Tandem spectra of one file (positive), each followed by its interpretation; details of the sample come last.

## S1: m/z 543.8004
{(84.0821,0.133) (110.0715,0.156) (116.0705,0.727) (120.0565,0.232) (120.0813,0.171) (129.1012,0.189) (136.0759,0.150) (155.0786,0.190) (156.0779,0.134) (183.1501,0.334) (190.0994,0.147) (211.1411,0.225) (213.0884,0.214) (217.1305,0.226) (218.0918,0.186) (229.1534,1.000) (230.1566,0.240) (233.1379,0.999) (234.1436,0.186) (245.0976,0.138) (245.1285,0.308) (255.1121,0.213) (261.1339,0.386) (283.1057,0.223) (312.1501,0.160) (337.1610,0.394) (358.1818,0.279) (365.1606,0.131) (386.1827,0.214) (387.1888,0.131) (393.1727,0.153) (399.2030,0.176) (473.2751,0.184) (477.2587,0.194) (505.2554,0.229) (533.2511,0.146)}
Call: By mass alone: 116.0705 C5H10NO2+, 84.0821 C5H10N+. No formula scored well. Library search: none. Eluted at 4.8 min.

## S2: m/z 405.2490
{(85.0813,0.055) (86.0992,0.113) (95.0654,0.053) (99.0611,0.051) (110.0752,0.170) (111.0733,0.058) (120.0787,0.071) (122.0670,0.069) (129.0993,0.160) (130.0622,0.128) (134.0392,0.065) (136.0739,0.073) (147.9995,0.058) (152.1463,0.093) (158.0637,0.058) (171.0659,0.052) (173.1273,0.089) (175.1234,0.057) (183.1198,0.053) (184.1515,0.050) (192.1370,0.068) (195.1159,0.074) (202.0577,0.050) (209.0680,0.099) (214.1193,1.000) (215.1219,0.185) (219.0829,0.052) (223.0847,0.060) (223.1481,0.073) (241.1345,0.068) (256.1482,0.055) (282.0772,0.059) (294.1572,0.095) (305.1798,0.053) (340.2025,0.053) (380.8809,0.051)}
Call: Ion formula probably C24H34N2NaO2+. Another ion of the same compound would help confirm this. Confidence 0.60. Eluted at 4.8 min.
Peaks: 120.0787 = C6H11NNa+; 130.0622 = C7H9NNa+; 173.1273 = C8H17N2O2+; 175.1234 = C11H15N2+; 209.0680 = C11H10N2NaO+; 214.1193 = C12H17NNaO+; 219.0829 = C16H11O+; 241.1345 = C15H17N2O+

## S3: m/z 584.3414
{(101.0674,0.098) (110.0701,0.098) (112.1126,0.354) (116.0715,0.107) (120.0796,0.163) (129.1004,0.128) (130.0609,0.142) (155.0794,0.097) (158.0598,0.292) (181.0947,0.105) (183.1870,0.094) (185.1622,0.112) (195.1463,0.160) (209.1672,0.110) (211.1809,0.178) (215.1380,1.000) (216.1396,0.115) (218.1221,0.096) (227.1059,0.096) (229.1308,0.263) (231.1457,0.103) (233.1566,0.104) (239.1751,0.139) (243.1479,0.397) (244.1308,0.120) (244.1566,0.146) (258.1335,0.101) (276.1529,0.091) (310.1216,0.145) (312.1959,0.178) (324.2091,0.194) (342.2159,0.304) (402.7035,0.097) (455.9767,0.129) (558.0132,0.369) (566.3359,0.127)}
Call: Mass differences fit H2O to 566.3359. By mass alone: 116.0715 C5H10NO2+, 112.1126 C7H14N+. No formula scored well. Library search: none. Eluted at 4.9 min.

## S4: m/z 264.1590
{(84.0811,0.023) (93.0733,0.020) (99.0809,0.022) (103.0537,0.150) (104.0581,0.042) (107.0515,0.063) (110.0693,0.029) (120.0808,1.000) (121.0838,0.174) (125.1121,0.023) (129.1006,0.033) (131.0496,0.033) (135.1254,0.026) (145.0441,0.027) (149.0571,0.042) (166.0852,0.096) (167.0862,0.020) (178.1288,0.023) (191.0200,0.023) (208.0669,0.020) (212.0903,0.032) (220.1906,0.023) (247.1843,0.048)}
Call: C15H22NO3+; most likely C15H21NO3 as [M+H]+. No structure assigned. This scan alone may not settle the call. Confidence 0.92. Eluted at 4.9 min.
Peaks: 103.0537 = C8H7+; 120.0808 = C8H10N+; 166.0852 = C9H12NO2+ loss of C6H10O
Chance of each structure for C15H21NO3 [M+H]+: 17% Phe-C6:0, CCCCCC(=O)NC(Cc1ccccc1)C(=O)O; 15% 2-(4-methylpentanoylamino)-3-phenylpropanoic acid, CC(C)CCC(=O)NC(Cc1ccccc1)C(=O)O; 68% other

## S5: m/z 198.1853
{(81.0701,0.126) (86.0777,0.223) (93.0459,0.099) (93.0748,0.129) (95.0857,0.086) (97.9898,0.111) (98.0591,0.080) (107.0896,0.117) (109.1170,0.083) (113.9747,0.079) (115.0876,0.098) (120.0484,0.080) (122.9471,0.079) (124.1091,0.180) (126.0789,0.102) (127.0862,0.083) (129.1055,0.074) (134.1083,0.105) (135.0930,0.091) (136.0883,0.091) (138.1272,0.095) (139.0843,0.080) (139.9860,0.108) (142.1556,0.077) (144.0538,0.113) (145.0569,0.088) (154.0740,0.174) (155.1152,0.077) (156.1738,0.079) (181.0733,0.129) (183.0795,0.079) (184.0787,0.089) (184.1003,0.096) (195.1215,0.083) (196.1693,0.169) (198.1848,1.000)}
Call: Ion formula probably C12H24NO+. Eluted at 4.9 min.

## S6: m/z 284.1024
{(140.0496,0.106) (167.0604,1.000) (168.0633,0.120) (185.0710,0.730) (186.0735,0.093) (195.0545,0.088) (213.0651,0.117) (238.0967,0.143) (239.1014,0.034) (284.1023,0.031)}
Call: Tentatively 2-(9H-pyrido[3,4-b]indole-3-carbonylamino)propanoic acid, CC(NC(=O)c1cc2c(cn1)[nH]c1ccccc12)C(=O)O (C15H13N3O3, [M+H]+). Class: Indoles and derivatives. Confidence 0.51. Eluted at 4.9 min.
Peaks: 140.0496 = C10H6N+; 167.0604 = C11H7N2+; 185.0710 = C11H9N2O+ loss of C4H5NO2; 195.0545 = C12H7N2O+ loss of C3H7NO2; 213.0651 = C12H9N2O2+ loss of C3H5NO; 238.0967 = C14H12N3O+ loss of CH2O2; 284.1023 = C15H14N3O3+ precursor
Chance of each structure for C15H13N3O3 [M+H]+: 51% 2-(9H-pyrido[3,4-b]indole-3-carbonylamino)propanoic acid, CC(NC(=O)c1cc2c(cn1)[nH]c1ccccc12)C(=O)O; 8% CC(NC(=O)c1nccc2c1[nH]c1ccccc12)C(=O)O (in silico); 41% other

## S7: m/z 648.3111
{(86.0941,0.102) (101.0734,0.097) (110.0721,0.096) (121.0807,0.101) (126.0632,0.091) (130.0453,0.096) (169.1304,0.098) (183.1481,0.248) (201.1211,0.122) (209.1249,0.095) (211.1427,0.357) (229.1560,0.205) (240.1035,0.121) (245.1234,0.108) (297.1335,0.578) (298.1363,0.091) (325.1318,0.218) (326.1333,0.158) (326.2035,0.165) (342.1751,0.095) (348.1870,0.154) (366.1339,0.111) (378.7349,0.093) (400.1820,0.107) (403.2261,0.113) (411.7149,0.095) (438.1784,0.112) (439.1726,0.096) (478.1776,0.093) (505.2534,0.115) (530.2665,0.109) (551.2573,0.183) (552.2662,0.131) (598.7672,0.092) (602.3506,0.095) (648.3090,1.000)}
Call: C31H43N7NaO7+; most likely C31H43N7O7 as [M+Na]+. No structure assigned. Another ion of the same compound would help confirm this. Confidence 0.73. Eluted at 5.0 min.
Peaks: 110.0721 = C5H8N3+; 126.0632 = C3H9N3NaO+; 169.1304 = C7H18N2NaO+; 648.3090 = C31H43N7NaO7+ precursor

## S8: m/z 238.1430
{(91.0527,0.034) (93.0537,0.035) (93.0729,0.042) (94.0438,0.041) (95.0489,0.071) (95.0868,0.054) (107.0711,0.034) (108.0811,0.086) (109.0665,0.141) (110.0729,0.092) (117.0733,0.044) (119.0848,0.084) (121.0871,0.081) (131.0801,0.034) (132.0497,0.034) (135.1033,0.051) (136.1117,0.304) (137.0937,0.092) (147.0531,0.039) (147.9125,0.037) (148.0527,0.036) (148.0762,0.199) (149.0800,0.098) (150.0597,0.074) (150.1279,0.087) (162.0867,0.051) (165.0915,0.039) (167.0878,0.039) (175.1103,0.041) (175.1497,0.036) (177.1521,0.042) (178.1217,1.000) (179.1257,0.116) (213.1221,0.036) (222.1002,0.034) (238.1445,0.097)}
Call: C13H20NO3+; most likely C13H19NO3 as [M+H]+. No structure assigned. This scan alone may not settle the call. Confidence 0.83. Eluted at 5.1 min.
Peaks: 95.0489 = C6H7O+; 95.0868 = C7H11+; 108.0811 = C7H10N+; 109.0665 = C7H9O+; 119.0848 = C9H11+; 121.0871 = C5H13O3+; 135.1033 = C6H15O3+; 136.1117 = C9H14N+; 148.0762 = C9H10NO+ loss of C4H10O2; 150.1279 = C10H16N+ loss of C3H4O3; 175.1103 = C12H15O+ loss of CH5NO2; 178.1217 = C11H16NO+ loss of C2H4O2; 238.1445 = C13H20NO3+ precursor

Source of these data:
Source given for the study: environmental samples
Mass spectrometer: maXis
Preparation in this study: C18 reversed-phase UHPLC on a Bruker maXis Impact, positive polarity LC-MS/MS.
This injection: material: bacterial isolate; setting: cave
Data set: Cave Bacteria Metabolic Profiling
Tags: Cave Bacteria
